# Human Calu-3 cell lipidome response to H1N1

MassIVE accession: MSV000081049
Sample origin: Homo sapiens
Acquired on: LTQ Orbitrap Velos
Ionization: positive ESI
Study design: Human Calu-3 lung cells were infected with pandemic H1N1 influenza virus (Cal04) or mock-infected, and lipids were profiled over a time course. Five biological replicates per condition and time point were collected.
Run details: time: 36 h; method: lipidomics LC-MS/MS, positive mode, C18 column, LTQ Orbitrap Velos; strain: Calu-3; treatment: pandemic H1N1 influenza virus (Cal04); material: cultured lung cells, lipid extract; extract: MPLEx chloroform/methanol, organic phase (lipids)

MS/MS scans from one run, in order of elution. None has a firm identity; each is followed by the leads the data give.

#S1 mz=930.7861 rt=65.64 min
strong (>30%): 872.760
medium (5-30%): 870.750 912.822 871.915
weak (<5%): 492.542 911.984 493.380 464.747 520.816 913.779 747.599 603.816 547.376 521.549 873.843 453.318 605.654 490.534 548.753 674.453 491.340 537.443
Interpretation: Tentatively the lipid PC 46:0 (C54H109NO8P, [M]+). (p = 0.56)

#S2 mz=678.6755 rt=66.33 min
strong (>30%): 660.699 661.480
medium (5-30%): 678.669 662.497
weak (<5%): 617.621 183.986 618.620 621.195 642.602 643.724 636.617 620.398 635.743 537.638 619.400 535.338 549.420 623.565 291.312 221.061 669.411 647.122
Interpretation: Best ion formula, uncertain: C44H88NO3+. This ion alone may not settle the call. Much of the strong signal is not assigned to this ion.

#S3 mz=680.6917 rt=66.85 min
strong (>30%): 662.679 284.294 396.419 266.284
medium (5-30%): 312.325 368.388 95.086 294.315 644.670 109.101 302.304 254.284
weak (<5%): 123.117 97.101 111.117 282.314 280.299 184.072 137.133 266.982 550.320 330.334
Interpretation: Likely the lipid Cer 44:0;O2 (C44H89NO3, [M+H]+). (p = 0.72).
Peak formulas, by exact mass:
  m/z 95.086 C7H11+
  m/z 97.101 C7H13+
  m/z 109.101 C8H13+
  m/z 123.117 C9H15+
  m/z 254.284 C17H36N+
  m/z 266.284 C18H36N+
  m/z 284.294 C18H38NO+
  m/z 294.315 C20H40N+
  m/z 302.304 C18H40NO2+
  m/z 312.325 C20H42NO+
  m/z 368.388 C24H50NO+
  m/z 396.419 C26H54NO+
  m/z 644.670 C44H86NO+
  m/z 662.679 C44H88NO2+

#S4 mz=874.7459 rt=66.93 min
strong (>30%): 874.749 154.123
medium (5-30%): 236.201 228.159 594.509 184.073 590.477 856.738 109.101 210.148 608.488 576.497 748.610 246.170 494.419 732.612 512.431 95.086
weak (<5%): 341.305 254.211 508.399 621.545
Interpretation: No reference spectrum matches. No formula scored well. Mass differences fit H2O to 856.738. By mass alone: 154.123 C9H16NO+, 109.101 C8H13+, 95.086 C7H11+.

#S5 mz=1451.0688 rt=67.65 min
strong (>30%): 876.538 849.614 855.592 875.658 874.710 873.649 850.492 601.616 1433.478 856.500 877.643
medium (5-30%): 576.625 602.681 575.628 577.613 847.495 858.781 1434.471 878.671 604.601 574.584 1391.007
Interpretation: Best ion formula, uncertain: C79H154NO17P2+. Much of the strong signal is not assigned to this ion.

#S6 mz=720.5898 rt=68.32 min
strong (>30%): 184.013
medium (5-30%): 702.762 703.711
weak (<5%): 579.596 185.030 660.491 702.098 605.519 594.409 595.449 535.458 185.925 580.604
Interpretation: Best ion formula, uncertain: C40H83NO7P+. This scan alone may not settle the call. (p = 0.73)

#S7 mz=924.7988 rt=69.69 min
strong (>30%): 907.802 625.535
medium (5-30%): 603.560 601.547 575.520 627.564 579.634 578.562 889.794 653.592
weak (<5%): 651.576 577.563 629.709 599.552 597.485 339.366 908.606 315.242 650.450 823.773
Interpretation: Best ion formula, uncertain: C59H106NO6+. Class: Glycerolipids. (p = 0.86).
Peak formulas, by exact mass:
  m/z 575.520 C41H67O+
  m/z 603.560 C39H73NO3+•
  m/z 907.802 C59H105NO5+•

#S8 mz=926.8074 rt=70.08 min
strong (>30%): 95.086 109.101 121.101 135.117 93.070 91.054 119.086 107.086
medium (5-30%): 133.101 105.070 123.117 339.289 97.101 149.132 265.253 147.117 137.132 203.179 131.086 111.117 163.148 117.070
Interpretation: Best ion formula, uncertain: C59H106NO6+. The selected precursor is its M+2 isotope peak. (p = 0.69)

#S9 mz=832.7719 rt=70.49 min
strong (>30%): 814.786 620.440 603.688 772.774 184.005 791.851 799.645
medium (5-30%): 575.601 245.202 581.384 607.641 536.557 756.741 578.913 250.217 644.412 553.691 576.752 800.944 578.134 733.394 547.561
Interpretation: Best ion formula, uncertain: C53H102NO5+. This ion alone may not settle the call.

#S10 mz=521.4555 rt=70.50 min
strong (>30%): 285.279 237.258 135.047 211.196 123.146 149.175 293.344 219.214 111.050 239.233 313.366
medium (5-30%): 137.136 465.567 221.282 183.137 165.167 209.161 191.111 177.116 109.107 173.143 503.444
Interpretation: Best ion formula, uncertain: C33H61O4+.

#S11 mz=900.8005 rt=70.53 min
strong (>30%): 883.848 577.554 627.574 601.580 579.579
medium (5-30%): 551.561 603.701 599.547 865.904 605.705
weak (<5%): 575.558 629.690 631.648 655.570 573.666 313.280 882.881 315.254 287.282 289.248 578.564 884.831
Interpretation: The ion is C57H106NO6+. Class: Glycerolipids. (p = 0.92).
Peak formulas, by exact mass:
  m/z 577.554 C38H73O3+
  m/z 601.580 C40H75NO2+•
  m/z 627.574 C42H75O3+

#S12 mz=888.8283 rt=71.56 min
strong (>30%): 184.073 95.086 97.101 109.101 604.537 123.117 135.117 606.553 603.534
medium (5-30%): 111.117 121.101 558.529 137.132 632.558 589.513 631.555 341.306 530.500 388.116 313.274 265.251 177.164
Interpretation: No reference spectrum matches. No formula scored well. By mass alone: 137.132 C10H17+, 135.117 C10H15+, 123.117 C9H15+, 121.101 C9H13+, 111.117 C8H15+, 109.101 C8H13+, 97.101 C7H13+, 95.086 C7H11+.

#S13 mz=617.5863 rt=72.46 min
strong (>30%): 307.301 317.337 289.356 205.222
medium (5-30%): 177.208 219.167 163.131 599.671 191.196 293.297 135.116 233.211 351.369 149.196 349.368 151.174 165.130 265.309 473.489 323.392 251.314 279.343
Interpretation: Best ion formula, uncertain: C41H77O3+.

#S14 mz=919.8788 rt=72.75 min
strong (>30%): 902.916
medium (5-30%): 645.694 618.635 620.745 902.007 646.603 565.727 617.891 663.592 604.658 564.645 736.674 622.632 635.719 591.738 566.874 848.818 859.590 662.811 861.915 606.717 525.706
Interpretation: Best ion formula, uncertain: C58H115N2O5+. This ion alone may not settle the call.

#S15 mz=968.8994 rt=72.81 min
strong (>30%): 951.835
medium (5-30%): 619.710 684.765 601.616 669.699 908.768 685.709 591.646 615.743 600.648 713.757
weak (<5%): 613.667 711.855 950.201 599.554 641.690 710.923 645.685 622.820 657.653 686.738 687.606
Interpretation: Best ion formula, uncertain: C63H118NO5+. This ion alone may not settle the call.

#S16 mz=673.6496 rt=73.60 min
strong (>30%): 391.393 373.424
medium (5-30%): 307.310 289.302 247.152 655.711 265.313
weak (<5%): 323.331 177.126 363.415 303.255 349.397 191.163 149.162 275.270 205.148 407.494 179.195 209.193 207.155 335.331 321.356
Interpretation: Best ion formula, uncertain: C45H85O3+. (p = 0.55).
Peak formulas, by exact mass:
  m/z 323.331 C22H43O+
  m/z 391.393 C27H51O+

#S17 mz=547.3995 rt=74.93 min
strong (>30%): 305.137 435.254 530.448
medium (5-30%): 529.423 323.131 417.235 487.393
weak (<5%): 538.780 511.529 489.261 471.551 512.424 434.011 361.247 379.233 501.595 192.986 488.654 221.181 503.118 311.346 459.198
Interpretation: Best ion formula, uncertain: C33H55O6+. Much of the strong signal is not assigned to this ion.

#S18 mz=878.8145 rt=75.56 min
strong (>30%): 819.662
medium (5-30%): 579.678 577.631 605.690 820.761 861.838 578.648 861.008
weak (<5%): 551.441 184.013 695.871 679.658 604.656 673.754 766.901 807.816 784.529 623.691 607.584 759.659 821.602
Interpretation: Best ion formula, uncertain: C55H108NO6+. Much of the strong signal is not assigned to this ion.

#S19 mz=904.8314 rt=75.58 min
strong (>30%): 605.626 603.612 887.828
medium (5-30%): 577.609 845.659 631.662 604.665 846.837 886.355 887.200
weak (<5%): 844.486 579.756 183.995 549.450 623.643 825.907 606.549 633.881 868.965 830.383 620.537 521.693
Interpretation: Best ion formula, uncertain: C57H110NO6+.

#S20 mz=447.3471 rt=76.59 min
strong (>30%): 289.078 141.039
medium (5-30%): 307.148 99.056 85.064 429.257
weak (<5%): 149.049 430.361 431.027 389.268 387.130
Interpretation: Best ion formula, uncertain: C28H47O4+. Much of the strong signal is not assigned to this ion.

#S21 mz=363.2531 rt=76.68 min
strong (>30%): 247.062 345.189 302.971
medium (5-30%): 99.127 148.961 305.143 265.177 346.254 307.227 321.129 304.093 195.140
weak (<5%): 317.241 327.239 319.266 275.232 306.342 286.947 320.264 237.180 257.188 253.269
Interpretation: Best ion formula, uncertain: C22H35O4+. Much of the strong signal is not assigned to this ion.

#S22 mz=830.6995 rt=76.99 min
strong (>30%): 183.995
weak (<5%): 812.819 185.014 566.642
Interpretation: Best ion formula, uncertain: C48H97NO7P+.
